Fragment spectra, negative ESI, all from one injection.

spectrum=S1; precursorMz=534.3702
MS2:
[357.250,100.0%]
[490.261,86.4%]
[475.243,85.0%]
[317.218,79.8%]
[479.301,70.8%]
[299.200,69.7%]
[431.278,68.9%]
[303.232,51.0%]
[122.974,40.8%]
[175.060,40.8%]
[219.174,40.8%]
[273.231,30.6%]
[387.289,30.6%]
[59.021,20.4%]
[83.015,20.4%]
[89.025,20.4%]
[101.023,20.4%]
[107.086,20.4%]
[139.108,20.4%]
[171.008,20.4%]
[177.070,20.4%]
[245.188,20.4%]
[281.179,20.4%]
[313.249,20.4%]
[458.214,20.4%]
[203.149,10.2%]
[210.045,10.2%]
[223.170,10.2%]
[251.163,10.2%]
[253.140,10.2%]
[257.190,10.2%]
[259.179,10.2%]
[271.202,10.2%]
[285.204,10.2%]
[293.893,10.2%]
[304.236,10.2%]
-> Fragments with one fitting formula: 89.025 C3H5O3-, 83.015 C4H3O2-. Retention 1.9 min.

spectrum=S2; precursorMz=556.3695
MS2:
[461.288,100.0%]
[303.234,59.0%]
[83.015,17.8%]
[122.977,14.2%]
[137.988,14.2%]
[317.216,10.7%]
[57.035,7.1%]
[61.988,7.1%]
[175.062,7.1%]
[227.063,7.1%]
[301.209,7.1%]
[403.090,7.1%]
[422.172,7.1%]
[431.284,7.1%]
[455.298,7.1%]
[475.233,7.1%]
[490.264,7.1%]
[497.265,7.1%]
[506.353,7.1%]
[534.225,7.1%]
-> Candidate ion formulas, none certain: C30H54NO6S- 0.12. Fragments with one fitting formula: 83.015 C4H3O2-, 57.035 C3H5O-. Retention 1.9 min.

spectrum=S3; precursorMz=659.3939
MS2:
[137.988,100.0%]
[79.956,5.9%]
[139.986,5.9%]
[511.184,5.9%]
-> Candidate ion formulas, none certain: C33H59N2O9S- 0.08. Retention 1.9 min.

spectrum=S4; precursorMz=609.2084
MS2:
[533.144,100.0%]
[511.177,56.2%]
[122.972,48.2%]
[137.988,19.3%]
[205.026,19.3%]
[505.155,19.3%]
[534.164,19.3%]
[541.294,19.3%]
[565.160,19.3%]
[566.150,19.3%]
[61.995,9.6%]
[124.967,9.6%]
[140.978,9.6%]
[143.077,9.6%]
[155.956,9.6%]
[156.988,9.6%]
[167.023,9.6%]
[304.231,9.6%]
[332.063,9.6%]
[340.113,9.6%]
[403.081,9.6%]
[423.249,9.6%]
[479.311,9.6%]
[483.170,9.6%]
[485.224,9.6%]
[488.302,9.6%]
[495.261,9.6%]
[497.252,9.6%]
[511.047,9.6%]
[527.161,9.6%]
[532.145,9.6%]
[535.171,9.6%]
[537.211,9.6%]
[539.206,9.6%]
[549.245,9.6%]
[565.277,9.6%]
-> Candidate ion formulas, none certain: C36H34FN2O2S2- 0.29. Retention 1.9 min.

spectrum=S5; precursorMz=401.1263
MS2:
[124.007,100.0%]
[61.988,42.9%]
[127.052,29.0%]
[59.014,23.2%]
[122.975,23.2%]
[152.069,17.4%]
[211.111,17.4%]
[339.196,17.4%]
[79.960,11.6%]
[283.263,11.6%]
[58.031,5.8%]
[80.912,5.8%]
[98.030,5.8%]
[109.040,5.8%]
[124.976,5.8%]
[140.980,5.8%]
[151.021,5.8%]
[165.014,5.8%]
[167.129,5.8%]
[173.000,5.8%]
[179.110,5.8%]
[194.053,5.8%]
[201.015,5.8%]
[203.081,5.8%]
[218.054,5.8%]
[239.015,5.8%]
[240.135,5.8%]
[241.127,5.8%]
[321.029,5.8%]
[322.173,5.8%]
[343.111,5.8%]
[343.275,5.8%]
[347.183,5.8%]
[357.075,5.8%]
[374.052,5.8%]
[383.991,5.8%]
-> Fragments with one fitting formula: 59.014 C2H3O2-, 58.031 C2H4NO-. Retention 1.9 min.

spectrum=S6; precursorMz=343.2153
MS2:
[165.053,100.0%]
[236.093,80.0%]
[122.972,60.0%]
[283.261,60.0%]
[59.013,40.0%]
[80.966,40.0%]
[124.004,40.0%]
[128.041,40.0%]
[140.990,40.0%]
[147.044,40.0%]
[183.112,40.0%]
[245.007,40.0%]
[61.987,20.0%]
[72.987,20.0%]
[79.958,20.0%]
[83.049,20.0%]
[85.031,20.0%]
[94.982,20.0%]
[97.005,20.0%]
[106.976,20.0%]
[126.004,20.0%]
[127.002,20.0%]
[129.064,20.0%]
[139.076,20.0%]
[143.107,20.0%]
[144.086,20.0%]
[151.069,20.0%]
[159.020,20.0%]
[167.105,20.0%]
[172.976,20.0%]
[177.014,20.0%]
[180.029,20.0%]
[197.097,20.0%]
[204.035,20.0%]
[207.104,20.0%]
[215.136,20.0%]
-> Fragments with one fitting formula: 85.031 C4H5O2-, 59.013 C2H3O2-. Retention 1.9 min.

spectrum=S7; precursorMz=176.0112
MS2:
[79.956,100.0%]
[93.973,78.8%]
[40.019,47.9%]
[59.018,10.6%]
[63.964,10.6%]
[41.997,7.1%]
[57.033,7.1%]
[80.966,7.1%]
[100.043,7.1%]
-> Candidate ion formulas, none certain: C4H6N3O3S- 0.12. Fragments with one fitting formula: 40.019 C2H2N-. Retention 1.9 min.

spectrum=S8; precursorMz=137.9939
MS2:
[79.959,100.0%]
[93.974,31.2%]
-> Likely inorganic or metal-containing ion. Retention 1.9 min.

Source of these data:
Sample origin: Haliotis discus hannai
Instrument: ABI Sciex 5600 TripleTOF
Preparation in this study: Hepatopancreas of three pooled abalones ground in liquid nitrogen, extracted with methanol:acetonitrile:water 2:2:1, dried and reconstituted; HILIC UHPLC (BEH Amide) on TripleTOF 6600, positive and negative mode.
Sample: acclimation: 30 °C for 62 days; material: hepatopancreas; method: negative ion mode, HILIC; treatment: 31 °C acute heat for 3 hours; heat exposure: group H exposure to 31°C for 3hours
Study: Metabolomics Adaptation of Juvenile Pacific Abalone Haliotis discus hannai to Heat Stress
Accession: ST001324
